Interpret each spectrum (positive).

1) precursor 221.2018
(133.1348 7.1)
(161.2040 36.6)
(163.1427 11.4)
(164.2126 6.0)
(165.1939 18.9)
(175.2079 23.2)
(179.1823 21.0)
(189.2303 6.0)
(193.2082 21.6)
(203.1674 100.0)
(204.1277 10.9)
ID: Ion formula probably C14H25N2+. RT = 1000 s

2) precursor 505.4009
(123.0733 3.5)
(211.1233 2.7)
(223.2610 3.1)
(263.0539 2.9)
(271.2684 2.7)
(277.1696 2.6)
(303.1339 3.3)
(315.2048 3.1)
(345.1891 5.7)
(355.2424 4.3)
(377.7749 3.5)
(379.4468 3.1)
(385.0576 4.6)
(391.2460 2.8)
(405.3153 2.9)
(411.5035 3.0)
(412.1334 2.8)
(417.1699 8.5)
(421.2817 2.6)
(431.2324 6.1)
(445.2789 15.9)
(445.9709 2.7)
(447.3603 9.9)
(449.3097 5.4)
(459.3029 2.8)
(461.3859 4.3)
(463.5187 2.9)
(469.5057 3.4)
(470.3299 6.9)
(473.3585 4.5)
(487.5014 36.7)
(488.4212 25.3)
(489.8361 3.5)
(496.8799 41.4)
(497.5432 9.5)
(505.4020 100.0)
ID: Ion formula probably C30H53N2O4+. This scan alone may not settle the call. Some main peaks are unassigned, so the spectrum may be mixed. RT = 1002 s

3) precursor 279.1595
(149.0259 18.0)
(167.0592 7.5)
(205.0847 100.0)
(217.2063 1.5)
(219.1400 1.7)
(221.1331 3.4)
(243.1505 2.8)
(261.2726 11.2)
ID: [M+H]+ of C16H22O4; a weak lead is Dibutyl phthalate, CCCCOC(=O)c1ccccc1C(=O)OCCCC or something close to it. RT = 1003 s

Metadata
Instrument: LTQ Velos ETD
Run type: pooled QC
Method: LC-MS/MS lipidomics, positive mode
Title: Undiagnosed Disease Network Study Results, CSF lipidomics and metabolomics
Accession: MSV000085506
